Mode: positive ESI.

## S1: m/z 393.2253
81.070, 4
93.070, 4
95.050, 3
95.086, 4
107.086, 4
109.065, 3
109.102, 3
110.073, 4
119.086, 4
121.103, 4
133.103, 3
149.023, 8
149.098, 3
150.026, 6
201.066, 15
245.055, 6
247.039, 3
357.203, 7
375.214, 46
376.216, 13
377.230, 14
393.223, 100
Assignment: Neutral losses: H2O to 375.214. Fragments with one fitting formula: 119.086 C9H11+, 109.102 C8H13+, 107.086 C8H11+, 95.086 C7H11+, 93.070 C7H9+, 81.070 C6H9+. No formula scored well. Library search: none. RT = 3.2 min

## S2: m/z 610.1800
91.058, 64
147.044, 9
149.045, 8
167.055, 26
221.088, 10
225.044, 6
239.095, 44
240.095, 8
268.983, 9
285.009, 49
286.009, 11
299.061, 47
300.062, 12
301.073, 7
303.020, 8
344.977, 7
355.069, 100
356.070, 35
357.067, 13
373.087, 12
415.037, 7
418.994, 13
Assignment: Reads as siloxane background ion. RT = 3.3 min

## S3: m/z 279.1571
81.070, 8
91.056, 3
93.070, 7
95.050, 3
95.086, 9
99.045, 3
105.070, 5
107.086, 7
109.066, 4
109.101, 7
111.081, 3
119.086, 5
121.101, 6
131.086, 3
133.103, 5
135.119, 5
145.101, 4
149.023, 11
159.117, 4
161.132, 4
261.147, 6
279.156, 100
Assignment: Neutral losses: H2O to 261.147. Tentative formulas, best first: C16H23O4+ 0.50. If C16H23O4+: peaks explained: 161.132 C12H17+, 149.023 C8H5O3+, 131.086 C10H11+, 119.086 C9H11+, 111.081 C7H11O+, 109.101 C8H13+, 107.086 C8H11+, 105.070 C8H9+, 99.045 C5H7O2+, 95.086 C7H11+, 95.050 C6H7O+, 93.070 C7H9+, 81.070 C6H9+. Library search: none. RT = 3.3 min

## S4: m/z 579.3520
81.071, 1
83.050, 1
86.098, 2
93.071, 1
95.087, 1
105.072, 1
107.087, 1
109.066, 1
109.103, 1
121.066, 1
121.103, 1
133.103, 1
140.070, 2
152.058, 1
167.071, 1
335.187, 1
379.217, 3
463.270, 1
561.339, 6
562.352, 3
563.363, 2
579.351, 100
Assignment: Fragments with one fitting formula: 121.066 C8H9O+, 109.066 C7H9O+, 95.087 C7H11+, 93.071 C7H9+, 83.050 C5H7O+, 81.071 C6H9+. No formula scored well. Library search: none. RT = 3.3 min

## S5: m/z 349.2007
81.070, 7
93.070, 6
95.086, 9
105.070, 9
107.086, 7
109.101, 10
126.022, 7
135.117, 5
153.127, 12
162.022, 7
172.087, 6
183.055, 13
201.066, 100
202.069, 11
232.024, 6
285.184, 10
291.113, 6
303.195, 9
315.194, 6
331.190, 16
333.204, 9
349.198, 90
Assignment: Neutral losses: H2O to 331.190, CH2O2 + H2O to 285.184. Fragments with one fitting formula: 172.087 C10H10N3+, 109.101 C8H13+, 107.086 C8H11+, 105.070 C8H9+, 95.086 C7H11+, 93.070 C7H9+, 81.070 C6H9+. No formula scored well. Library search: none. RT = 3.3 min

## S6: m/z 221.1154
81.070, 28 "C6H9+ (loss of C5H9NaO3)"
91.056, 19
93.070, 24 "C7H9+ (loss of C4H9NaO3)"
95.086, 24 "C7H11+ (loss of C4H7NaO3)"
105.070, 29 "C8H9+ (loss of C3H9NaO3)"
107.086, 27 "C8H11+ (loss of C3H7NaO3)"
109.101, 15 "C8H13+ (loss of C3H5NaO3)"
119.049, 27 "C8H7O+ (loss of C3H11NaO2)"
119.086, 33 "C9H11+ (loss of C2H7NaO3)"
121.101, 16
123.081, 14 "C8H11O+ (loss of C3H7NaO2)"
133.103, 21
135.117, 26
147.117, 23
161.096, 17 "C11H13O+ (loss of H5NaO2)"
161.132, 35
175.151, 17
178.122, 25
185.132, 15
199.997, 16
203.143, 19
221.115, 100 "C11H18NaO3+ precursor"
Assignment: Best ion formula, uncertain: C11H18NaO3+. RT = 3.3 min

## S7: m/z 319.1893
81.070, 9 "C6H9+"
93.070, 7 "C7H9+"
95.086, 11 "C7H11+"
105.070, 4 "C8H9+"
107.086, 8 "C8H11+"
109.101, 9 "C8H13+"
119.086, 6 "C9H11+"
121.101, 6
123.117, 4 "C9H15+ (loss of C8H13NaO4)"
131.086, 4 "C10H11+ (loss of C7H17NaO4)"
133.101, 8
135.117, 4
147.117, 5
187.151, 4
189.166, 7
207.177, 7
257.160, 5
285.188, 18
301.178, 13 "C17H26NaO3+ (loss of H2O)"
302.184, 6 "C17H27NaO3+•"
303.202, 6
319.187, 100 "C17H28NaO4+ precursor"
Assignment: Best ion formula, uncertain: C17H28NaO4+. RT = 3.4 min

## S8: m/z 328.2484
81.070, 32 "C6H9+"
86.061, 26 "C4H8NO+"
95.086, 35 "C7H11+"
107.087, 25
109.101, 29 "C8H13+"
116.107, 67 "C6H14NO+"
119.086, 21 "C9H11+"
121.101, 21
130.050, 41 "C5H8NO3+ (loss of C13H26O)"
130.123, 51 "C7H16NO+ (loss of C11H18O3)"
141.012, 46
144.046, 34
144.138, 100 "C8H18NO+ (loss of C10H16O3)"
154.123, 25 "C9H16NO+ (loss of C9H18O3)"
172.133, 63 "C9H18NO2+ (loss of C9H16O2)"
173.119, 21 "C12H15N+•"
184.133, 70 "C10H18NO2+ (loss of C8H16O2)"
201.094, 58
202.144, 54 "C10H20NO3+ (loss of C8H14O)"
284.048, 52
310.238, 46 "C18H32NO3+ (loss of H2O)"
328.251, 44 "C18H34NO4+ precursor"
Assignment: Best ion formula, uncertain: C18H34NO4+. RT = 3.4 min

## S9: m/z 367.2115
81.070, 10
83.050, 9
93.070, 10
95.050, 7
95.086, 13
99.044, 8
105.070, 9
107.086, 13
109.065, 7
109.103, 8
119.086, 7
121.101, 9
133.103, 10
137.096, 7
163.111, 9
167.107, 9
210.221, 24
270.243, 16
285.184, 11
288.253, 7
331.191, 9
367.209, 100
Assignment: Neutral losses: 2 H2O to 331.191. Fragments with one fitting formula: 119.086 C9H11+, 107.086 C8H11+, 105.070 C8H9+, 95.086 C7H11+, 93.070 C7H9+, 83.050 C5H7O+, 81.070 C6H9+. No formula scored well. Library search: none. RT = 3.4 min

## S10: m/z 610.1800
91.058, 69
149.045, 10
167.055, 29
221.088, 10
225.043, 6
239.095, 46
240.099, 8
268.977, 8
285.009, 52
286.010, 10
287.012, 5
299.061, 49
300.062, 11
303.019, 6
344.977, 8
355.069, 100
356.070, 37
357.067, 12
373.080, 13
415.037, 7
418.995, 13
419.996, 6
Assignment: Reads as siloxane background ion. RT = 3.4 min

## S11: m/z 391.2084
81.071, 4
93.070, 3
95.050, 2
95.086, 4
107.086, 4
109.103, 3
112.089, 2
119.086, 3
121.102, 3
126.024, 2
133.101, 3
135.117, 2
149.023, 100 "C8H5O3+"
150.027, 11
159.117, 2
167.034, 10 "C8H7O4+"
201.069, 4
233.115, 4
245.062, 3
291.157, 2
373.199, 5 "C20H30NaO5+ (loss of H2O)"
375.214, 6
Assignment: C20H32NaO6+; most likely C20H32O6 as [M+Na]+. No structure assigned. A better scan would help confirm this. RT = 3.4 min

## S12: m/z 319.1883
81.070, 12 "C6H9+"
93.070, 9 "C7H9+"
95.086, 14 "C7H11+"
105.070, 7 "C8H9+"
107.086, 10 "C8H11+"
109.101, 10 "C8H13+"
119.086, 9 "C9H11+"
121.103, 8
123.117, 6 "C9H15+ (loss of C8H13NaO4)"
133.103, 10
135.119, 5
145.103, 5
147.117, 8
159.117, 5
187.148, 5 "C14H19+ (loss of C3H9NaO4)"
189.167, 10
207.174, 7 "C14H23O+ (loss of C3H5NaO3)"
257.161, 11
285.188, 16
301.179, 18 "C17H26NaO3+ (loss of H2O)"
303.202, 11
319.188, 100 "C17H28NaO4+ precursor"
Assignment: Best ion formula, uncertain: C17H28NaO4+. RT = 3.4 min

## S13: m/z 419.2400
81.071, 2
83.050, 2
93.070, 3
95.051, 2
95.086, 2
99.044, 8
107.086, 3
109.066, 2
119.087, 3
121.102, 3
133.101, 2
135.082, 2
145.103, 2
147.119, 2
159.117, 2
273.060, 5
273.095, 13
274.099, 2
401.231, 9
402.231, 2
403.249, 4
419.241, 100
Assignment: Neutral losses: H2O to 401.231. Fragments with one fitting formula: 107.086 C8H11+, 95.086 C7H11+, 93.070 C7H9+, 83.050 C5H7O+. No formula scored well. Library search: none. RT = 3.4 min

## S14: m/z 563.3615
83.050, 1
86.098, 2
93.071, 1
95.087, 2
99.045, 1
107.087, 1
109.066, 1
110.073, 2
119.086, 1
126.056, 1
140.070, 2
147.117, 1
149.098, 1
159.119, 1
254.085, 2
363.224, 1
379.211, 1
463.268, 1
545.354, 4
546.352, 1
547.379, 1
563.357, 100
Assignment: Neutral losses: H2O to 545.354. Fragments with one fitting formula: 126.056 C6H8NO2+, 119.086 C9H11+, 109.066 C7H9O+, 107.087 C8H11+, 99.045 C5H7O2+, 93.071 C7H9+, 83.050 C5H7O+. No formula scored well. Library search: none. RT = 3.5 min

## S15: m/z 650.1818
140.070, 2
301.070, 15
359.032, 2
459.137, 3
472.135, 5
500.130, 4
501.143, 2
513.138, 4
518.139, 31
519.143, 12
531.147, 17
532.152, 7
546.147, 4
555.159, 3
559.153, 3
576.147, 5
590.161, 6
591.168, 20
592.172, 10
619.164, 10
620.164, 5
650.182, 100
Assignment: Neutral losses: C2H4O2 to 590.161, C5H8O4 to 518.139. No formula scored well. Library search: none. RT = 3.5 min

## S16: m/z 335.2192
81.071, 3 "C6H9+"
93.070, 2 "C7H9+"
95.086, 3 "C7H11+"
105.071, 2
107.086, 2 "C8H11+"
109.101, 2 "C8H13+"
119.086, 2 "C9H11+"
121.101, 2
125.096, 2 "C8H13O+"
133.101, 2
145.103, 2
147.117, 2
161.132, 1 "C12H17+ (loss of C6H15NaO4)"
177.089, 6 "C9H14NaO2+ (loss of C9H18O2)"
229.061, 2
235.130, 3 "C12H20NaO3+ (loss of C6H12O)"
295.124, 1
301.221, 1
317.176, 2
317.208, 13 "C18H30NaO3+ (loss of H2O)"
318.217, 3
335.219, 100 "C18H32NaO4+ precursor"
Assignment: Best ion formula, uncertain: C18H32NaO4+. RT = 3.5 min

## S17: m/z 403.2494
81.071, 6
93.071, 6
95.061, 4
95.087, 7
99.045, 4 "C5H7O2+"
107.086, 9 "C8H11+"
109.101, 5 "C8H13+"
119.087, 6
121.101, 6
133.101, 6
144.044, 4
147.080, 20 "C10H11O+"
147.117, 6
159.080, 6 "C11H11O+"
161.096, 5 "C11H13O+"
171.080, 15 "C12H11O+"
173.096, 29 "C12H13O+"
174.099, 4
257.060, 5
267.174, 8 "C19H23O+ (loss of C5H12O4)"
367.228, 4 "C24H31O3+ (loss of 2 H2O)"
403.248, 100 "C24H35O5+ precursor"
Assignment: C24H35O5+; most likely C24H34O5 as [M+H]+. No structure assigned. RT = 3.5 min.
Candidates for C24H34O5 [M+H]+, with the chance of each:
0.14 CC(O)CC(=O)OC1C(C)CC2C3CCC4=CC(=O)C=CC4(C)C3C(O)CC21C
0.14 CC(C)OC(=O)C1(O)C(C)CC2C3CCC4=CC(=O)C=CC4(C)C3C(O)CC21C
0.12 CC1CC2C3CCC4=CC(=O)C=CC4(C)C3C(O)CC2(C)C1OC(=O)CCCO
0.07 CC(C)OCC(=O)C1(O)CCC2C3CCC4=CC(=O)C=CC4(C)C3C(O)CC21C
0.03 CCOCC(=O)C1(O)C(C)CC2C3CCC4=CC(=O)C=CC4(C)C3C(O)CC21C
0.50 other

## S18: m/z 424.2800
81.071, 5
93.070, 5 "C7H9+"
95.087, 7
107.087, 5
109.103, 7
111.081, 4 "C7H11O+"
114.066, 100 "C4H8N3O+"
115.071, 5
123.043, 4
126.022, 4
130.050, 7 "C5H8NO3+"
139.113, 8
148.060, 8 "C5H10NO4+"
151.112, 4 "C10H15O+"
193.122, 4 "C12H17O2+"
258.132, 4
262.091, 5
267.087, 5
293.211, 18 "C18H29O3+ (loss of C4H9N3O2)"
311.221, 8
395.102, 11
424.278, 14 "C22H38N3O5+ precursor"
Assignment: Best ion formula, uncertain: C22H38N3O5+. RT = 3.6 min

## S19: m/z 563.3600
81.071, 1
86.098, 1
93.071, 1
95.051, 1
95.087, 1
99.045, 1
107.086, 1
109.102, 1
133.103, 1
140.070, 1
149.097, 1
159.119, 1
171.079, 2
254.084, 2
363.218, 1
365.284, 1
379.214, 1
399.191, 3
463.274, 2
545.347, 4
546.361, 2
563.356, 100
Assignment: Fragments with one fitting formula: 149.097 C10H13O+, 109.102 C8H13+, 107.086 C8H11+, 99.045 C5H7O2+, 95.087 C7H11+, 93.071 C7H9+, 86.098 C5H12N+, 81.071 C6H9+. No formula scored well. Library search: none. RT = 3.6 min

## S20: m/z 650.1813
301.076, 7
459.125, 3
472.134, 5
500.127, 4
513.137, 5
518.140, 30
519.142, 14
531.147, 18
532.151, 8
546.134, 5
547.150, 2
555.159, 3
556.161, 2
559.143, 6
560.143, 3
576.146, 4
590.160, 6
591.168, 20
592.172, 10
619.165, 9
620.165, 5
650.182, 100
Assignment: Neutral losses: C2H4O2 to 590.160, C5H8O4 to 518.140. No formula scored well. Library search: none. RT = 3.6 min

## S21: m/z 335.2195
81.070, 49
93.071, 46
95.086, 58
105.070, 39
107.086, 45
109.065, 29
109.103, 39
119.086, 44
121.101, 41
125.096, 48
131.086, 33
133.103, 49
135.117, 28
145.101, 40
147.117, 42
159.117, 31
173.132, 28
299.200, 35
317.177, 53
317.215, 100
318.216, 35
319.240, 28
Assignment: Neutral losses: 2 H2O to 299.200. Fragments with one fitting formula: 173.132 C13H17+, 131.086 C10H11+, 119.086 C9H11+, 107.086 C8H11+, 105.070 C8H9+, 95.086 C7H11+, 81.070 C6H9+. No formula scored well. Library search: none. RT = 3.6 min

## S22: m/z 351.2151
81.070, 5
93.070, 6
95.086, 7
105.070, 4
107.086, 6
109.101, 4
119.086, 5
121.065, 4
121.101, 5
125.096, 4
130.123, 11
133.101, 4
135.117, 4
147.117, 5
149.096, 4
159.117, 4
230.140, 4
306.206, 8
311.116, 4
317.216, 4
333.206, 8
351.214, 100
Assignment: Neutral losses: H2O to 333.206. Fragments with one fitting formula: 119.086 C9H11+, 109.101 C8H13+, 107.086 C8H11+, 105.070 C8H9+, 95.086 C7H11+, 93.070 C7H9+, 81.070 C6H9+. No formula scored well. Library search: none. RT = 3.6 min

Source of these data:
Organism listed for the study: Homo sapiens
Acquired on: Q Exactive
Study design: Soil collected beneath the left hip of two human corpses in a forensic decomposition study was sampled at multiple time points after placement. The design follows soil metabolite changes over days of decomposition, including before and after rupture.
Preparation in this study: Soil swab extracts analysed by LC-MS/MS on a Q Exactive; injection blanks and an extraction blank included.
Setting: pine forest
Time: 10 days since placement
Treatment: corpse decomposition
Health: post rupture
Material: soil beneath corpse left hip
Title: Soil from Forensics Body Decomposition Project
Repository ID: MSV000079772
